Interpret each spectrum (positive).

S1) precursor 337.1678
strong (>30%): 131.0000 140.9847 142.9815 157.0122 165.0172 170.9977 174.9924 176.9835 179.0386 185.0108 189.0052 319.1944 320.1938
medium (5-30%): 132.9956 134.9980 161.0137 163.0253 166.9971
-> Likely metal adduct ion. A better scan would help confirm this. Confidence 0.70. It comes off at 8.1 min.

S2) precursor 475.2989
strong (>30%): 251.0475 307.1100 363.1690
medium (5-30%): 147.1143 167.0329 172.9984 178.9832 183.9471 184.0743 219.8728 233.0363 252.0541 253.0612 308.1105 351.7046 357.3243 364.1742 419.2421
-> C28H44O4P+; most likely C28H43O4P as [M+H]+. No structure assigned. Class: Organic phosphoric acids and derivatives. Confidence 0.86. It comes off at 8.2 min.
Peak assignments: 233.0363: C12H10O3P+ | 251.0475: C12H12O4P+ | 252.0541: C12H13O4P+• | 253.0612: C12H14O4P+ | 307.1100: C16H20O4P+
Possible structures for C28H43O4P [M+H]+ (probability): bis(2,4-ditert-butylphenyl) hydrogen phosphate, CC(C)(C)c1ccc(OP(=O)(O)Oc2ccc(C(C)(C)C)cc2C(C)(C)C)c(C(C)(C)C)c1: 30% | bis(2,6-ditert-butylphenyl) hydrogen phosphate, CC(C)(C)c1cccc(C(C)(C)C)c1OP(=O)(O)Oc1c(C(C)(C)C)cccc1C(C)(C)C: 7% | CC(C)(C)CC(C)(C)c1ccc(OP(=O)(O)Oc2ccc(C(C)(C)CC(C)(C)C)cc2)cc1: 4% | bis(3,5-ditert-butylphenyl) hydrogen phosphate, CC(C)(C)c1cc(OP(=O)(O)Oc2cc(C(C)(C)C)cc(C(C)(C)C)c2)cc(C(C)(C)C)c1: 3% | not listed: 56%

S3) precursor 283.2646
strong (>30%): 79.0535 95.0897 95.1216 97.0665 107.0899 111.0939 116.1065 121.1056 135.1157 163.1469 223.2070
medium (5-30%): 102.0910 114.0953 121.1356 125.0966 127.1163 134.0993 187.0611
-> Ion formula C18H35O2+; adduct and structure open. A better scan would help confirm this. Some main peaks are unassigned, so the spectrum may be mixed. It comes off at 8.5 min.

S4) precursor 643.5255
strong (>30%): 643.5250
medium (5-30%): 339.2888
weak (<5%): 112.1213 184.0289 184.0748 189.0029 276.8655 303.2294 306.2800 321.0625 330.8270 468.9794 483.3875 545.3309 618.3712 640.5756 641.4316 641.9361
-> Tentative composition C39H72NaO5+. A better scan would help confirm this. It comes off at 8.5 min.

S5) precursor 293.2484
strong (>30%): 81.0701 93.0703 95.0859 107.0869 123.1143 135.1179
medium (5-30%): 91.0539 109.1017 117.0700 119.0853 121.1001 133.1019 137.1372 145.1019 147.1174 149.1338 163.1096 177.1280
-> Tentatively the lipid FA 18:3 methyl ester (C19H32O2, [M+H]+). Confidence 0.51. It comes off at 8.7 min.
Peak assignments: 81.0701: C6H9+ | 91.0539: C7H7+ | 93.0703: C7H9+ | 95.0859: C7H11+ | 109.1017: C8H13+ | 117.0700: C9H9+ | 119.0853: C9H11+ | 133.1019: C10H13+ | 145.1019: C11H13+ | 147.1174: C11H15+ | 177.1280: C12H17O+

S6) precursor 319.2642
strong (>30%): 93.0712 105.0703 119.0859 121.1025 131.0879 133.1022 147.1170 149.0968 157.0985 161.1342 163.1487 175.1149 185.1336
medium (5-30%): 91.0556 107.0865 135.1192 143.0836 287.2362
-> Tentative composition C21H35O2+. A better scan would help confirm this. It comes off at 8.9 min.

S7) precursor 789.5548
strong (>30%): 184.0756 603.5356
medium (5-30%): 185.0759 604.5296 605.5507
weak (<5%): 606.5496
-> Tentatively the lipid SM 40:7;O4 (C45H79N2O8P, [M+H-H2O]+). Confidence 0.59. It comes off at 9.0 min.
Peak assignments: 184.0756: C12H10NO+ | 604.5296: C38H70NO4+

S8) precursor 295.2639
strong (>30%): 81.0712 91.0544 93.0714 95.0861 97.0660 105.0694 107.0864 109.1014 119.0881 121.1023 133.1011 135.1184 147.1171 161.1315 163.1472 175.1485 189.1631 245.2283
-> Low-mass fragments fit 109.1014 C8H13+, 95.0861 C7H11+, 91.0544 C7H7+. It comes off at 9.1 min.

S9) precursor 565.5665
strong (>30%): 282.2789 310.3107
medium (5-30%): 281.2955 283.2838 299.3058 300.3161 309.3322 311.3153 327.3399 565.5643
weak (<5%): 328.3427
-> Likely N-[2-(hexadecanoylamino)ethyl]octadecanamide, CCCCCCCCCCCCCCCCCC(=O)NCCNC(=O)CCCCCCCCCCCCCCC or a close isomer (C36H72N2O2, [M+H]+). Class: Fatty Acyls. A better scan would help confirm this. Confidence 0.73. It comes off at 9.5 min.
Peak assignments: 281.2955: C18H37N2+ | 282.2789: C18H36NO+ | 299.3058: C18H39N2O+ | 310.3107: C20H40NO+ | 565.5643: precursor
Possible structures for C36H72N2O2 [M+H]+ (probability): N-[2-(hexadecanoylamino)ethyl]octadecanamide, CCCCCCCCCCCCCCCCCC(=O)NCCNC(=O)CCCCCCCCCCCCCCC: 73% | not listed: 27%

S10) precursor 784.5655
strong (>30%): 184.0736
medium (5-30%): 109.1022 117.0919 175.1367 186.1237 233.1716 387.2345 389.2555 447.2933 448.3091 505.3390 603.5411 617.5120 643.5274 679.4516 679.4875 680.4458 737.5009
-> Likely arachidonoyl monothiophosphatidylcholine, CCCCCC=CCC=CCC=CCC=CCCCC(=O)SC(COCCCCCCCCCCCCCCCC)COP(=O)(O)OCC[N+](C)(C)C or a close isomer (C44H83NO6PS, [M]+). A better scan would help confirm this. Confidence 0.78. It comes off at 9.6 min.
Peak assignments: 117.0919: C6H13O2+ | 184.0736: C5H15NO4P+ | 447.2933: C27H43O3S+ | 679.4875: C40H72O4PS+
Possible structures for C44H83NO6PS [M]+ (probability): arachidonoyl monothiophosphatidylcholine, CCCCCC=CCC=CCC=CCC=CCCCC(=O)SC(COCCCCCCCCCCCCCCCC)COP(=O)(O)OCC[N+](C)(C)C: 78% | not listed: 22%

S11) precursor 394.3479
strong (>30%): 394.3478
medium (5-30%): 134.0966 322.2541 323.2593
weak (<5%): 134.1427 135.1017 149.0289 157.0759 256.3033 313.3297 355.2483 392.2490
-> Tentatively DODPA, CC(C)(C)CC(C)(C)c1ccc(Nc2ccc(C(C)(C)CC(C)(C)C)cc2)cc1 (C28H43N, [M+H]+). Class: Benzene and substituted derivatives. Confidence 0.69. It comes off at 9.9 min.
Peak assignments: 134.0966: C9H12N+ | 322.2541: C23H32N+ loss of C5H12 | 323.2593: C23H33N+• | 394.3478: precursor
Possible structures for C28H43N [M+H]+ (probability): DODPA, CC(C)(C)CC(C)(C)c1ccc(Nc2ccc(C(C)(C)CC(C)(C)C)cc2)cc1: 69% | CCCCCC(C)(C)c1ccc(Nc2ccc(C(C)(C)CCCCC)cc2)cc1: 12% | CCC(C)(C)C(C)(C)c1ccc(Nc2ccc(C(C)(C)C(C)(C)CC)cc2)cc1: 4% | not listed: 15%

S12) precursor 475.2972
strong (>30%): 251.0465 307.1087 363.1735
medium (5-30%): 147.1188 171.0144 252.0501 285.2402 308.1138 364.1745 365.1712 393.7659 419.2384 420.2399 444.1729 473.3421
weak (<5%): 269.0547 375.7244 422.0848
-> Tentatively bis(2,4-ditert-butylphenyl) hydrogen phosphate, CC(C)(C)c1ccc(OP(=O)(O)Oc2ccc(C(C)(C)C)cc2C(C)(C)C)c(C(C)(C)C)c1 (C28H43O4P, [M+H]+). Class: Organic phosphoric acids and derivatives. A better scan would help confirm this. Confidence 0.54. It comes off at 9.9 min.
Peak assignments: 251.0465: C12H12O4P+ | 307.1087: C16H20O4P+ | 363.1735: C20H28O4P+
Possible structures for C28H43O4P [M+H]+ (probability): bis(2,4-ditert-butylphenyl) hydrogen phosphate, CC(C)(C)c1ccc(OP(=O)(O)Oc2ccc(C(C)(C)C)cc2C(C)(C)C)c(C(C)(C)C)c1: 54% | not listed: 46%

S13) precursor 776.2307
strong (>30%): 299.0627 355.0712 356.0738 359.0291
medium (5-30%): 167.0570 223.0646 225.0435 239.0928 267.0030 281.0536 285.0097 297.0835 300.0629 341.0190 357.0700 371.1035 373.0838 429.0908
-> Likely siloxane background ion. Confidence 0.95. It comes off at 9.9 min.

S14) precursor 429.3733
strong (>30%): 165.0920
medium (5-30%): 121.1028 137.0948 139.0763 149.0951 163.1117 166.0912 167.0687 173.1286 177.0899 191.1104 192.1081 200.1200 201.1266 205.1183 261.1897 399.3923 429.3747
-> Ion formula C29H49O2+; adduct and structure open. It comes off at 10.1 min.

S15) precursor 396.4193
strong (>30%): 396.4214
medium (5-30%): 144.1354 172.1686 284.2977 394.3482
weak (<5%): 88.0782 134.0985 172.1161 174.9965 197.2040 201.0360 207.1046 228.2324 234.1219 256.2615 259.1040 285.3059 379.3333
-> Tentative composition C26H54NO+. A better scan would help confirm this. It comes off at 10.3 min.

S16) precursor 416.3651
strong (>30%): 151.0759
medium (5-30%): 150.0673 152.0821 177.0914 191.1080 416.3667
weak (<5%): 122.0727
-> Low-mass fragments fit 151.0759 C9H11O2+. Formula candidates: C24H51NO2P+ 0.13. It comes off at 10.3 min.

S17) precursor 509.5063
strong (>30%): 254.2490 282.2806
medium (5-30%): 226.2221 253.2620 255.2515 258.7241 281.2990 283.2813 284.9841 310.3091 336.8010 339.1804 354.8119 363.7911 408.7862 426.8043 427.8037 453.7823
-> Tentative composition C32H65N2O2+. A better scan would help confirm this. Confidence 0.76. It comes off at 10.5 min.
Peak assignments: 254.2490: C16H32NO+ | 282.2806: C18H36NO+ | 310.3091: C20H40NO+

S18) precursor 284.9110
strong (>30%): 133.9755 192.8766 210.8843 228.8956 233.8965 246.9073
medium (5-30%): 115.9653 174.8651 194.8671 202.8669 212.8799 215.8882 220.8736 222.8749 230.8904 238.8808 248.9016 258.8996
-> Likely inorganic or metal-containing ion. Confidence 0.80. It comes off at 10.7 min.

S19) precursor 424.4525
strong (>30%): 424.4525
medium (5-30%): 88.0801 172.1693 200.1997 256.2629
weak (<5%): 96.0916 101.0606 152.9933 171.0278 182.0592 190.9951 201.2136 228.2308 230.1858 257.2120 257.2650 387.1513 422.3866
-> Ion formula C28H58NO+; adduct and structure open. A better scan would help confirm this. It comes off at 10.8 min.

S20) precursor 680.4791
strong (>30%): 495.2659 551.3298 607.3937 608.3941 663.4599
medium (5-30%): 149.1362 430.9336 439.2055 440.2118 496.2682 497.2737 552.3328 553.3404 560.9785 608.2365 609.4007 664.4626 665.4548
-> [M+NH4]+ of C42H63O4P, probably Tris(2,4-di-tert-butylphenyl)phosphate, CC(C)(C)c1ccc(OP(=O)(Oc2ccc(C(C)(C)C)cc2C(C)(C)C)Oc2ccc(C(C)(C)C)cc2C(C)(C)C)c(C(C)(C)C)c1. Class: Organic phosphoric acids and derivatives. Confidence 0.80. It comes off at 11.1 min.
Peak assignments: 439.2055: C26H32O4P+ | 440.2118: C26H33O4P+• | 495.2659: C30H40O4P+ | 551.3298: C34H48O4P+ | 607.3937: C38H56O4P+ loss of C4H11N
Possible structures for C42H63O4P [M+NH4]+ (probability): Tris(2,4-di-tert-butylphenyl)phosphate, CC(C)(C)c1ccc(OP(=O)(Oc2ccc(C(C)(C)C)cc2C(C)(C)C)Oc2ccc(C(C)(C)C)cc2C(C)(C)C)c(C(C)(C)C)c1: 80% | not listed: 20%

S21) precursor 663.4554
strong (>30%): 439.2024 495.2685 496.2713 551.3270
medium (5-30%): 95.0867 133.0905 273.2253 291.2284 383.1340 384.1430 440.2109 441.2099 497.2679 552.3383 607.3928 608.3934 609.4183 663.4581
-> [M+H]+ of C42H63O4P, probably Tris(2,4-di-tert-butylphenyl)phosphate, CC(C)(C)c1ccc(OP(=O)(Oc2ccc(C(C)(C)C)cc2C(C)(C)C)Oc2ccc(C(C)(C)C)cc2C(C)(C)C)c(C(C)(C)C)c1. Class: Organic phosphoric acids and derivatives. Confidence 0.82. It comes off at 11.1 min.
Peak assignments: 439.2024: C26H32O4P+ | 440.2109: C26H33O4P+• | 551.3270: C34H48O4P+ | 552.3383: C34H49O4P+• | 607.3928: C38H56O4P+ loss of C4H8 | 663.4581: precursor
Possible structures for C42H63O4P [M+H]+ (probability): Tris(2,4-di-tert-butylphenyl)phosphate, CC(C)(C)c1ccc(OP(=O)(Oc2ccc(C(C)(C)C)cc2C(C)(C)C)Oc2ccc(C(C)(C)C)cc2C(C)(C)C)c(C(C)(C)C)c1: 82% | not listed: 18%

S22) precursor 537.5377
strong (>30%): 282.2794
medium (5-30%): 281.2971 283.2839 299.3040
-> Tentatively N-[2-(hexadecanoylamino)ethyl]hexadecanamide, CCCCCCCCCCCCCCCC(=O)NCCNC(=O)CCCCCCCCCCCCCCC or a related isomer (C34H68N2O2, [M+H]+). A better scan would help confirm this. Confidence 0.67. It comes off at 11.3 min.
Peak assignments: 282.2794: C18H36NO+
Possible structures for C34H68N2O2 [M+H]+ (probability): N-[2-(hexadecanoylamino)ethyl]hexadecanamide, CCCCCCCCCCCCCCCC(=O)NCCNC(=O)CCCCCCCCCCCCCCC: 67% | not listed: 33%

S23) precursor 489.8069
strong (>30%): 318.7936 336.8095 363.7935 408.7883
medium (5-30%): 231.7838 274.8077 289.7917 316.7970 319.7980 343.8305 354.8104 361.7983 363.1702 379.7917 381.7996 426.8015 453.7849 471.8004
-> Likely inorganic or metal-containing ion. Confidence 0.80. It comes off at 12.0 min.

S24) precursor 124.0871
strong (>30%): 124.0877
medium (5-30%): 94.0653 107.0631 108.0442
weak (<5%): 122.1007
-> C6H10N3+; most likely C6H9N3 as [M+H]+. No structure assigned. It comes off at 12.1 min.

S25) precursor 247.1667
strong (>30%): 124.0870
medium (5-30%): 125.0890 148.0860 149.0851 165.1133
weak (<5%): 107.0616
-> Ion formula C12H19N6+; adduct and structure open. A better scan would help confirm this. Confidence 0.96. It comes off at 12.2 min.
Peak assignments: 124.0870: C6H10N3+ | 148.0860: C8H10N3+ loss of C4H9N3 | 165.1133: C8H13N4+ loss of C4H6N2

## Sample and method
Species: Homo sapiens
Instrument: maXis
Material: breast milk
Clinical group: healthy
Extract: methanol-water (4:1)
Method: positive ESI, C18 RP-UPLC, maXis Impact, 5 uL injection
Tags: breast milk, GNPS, SEED CMI
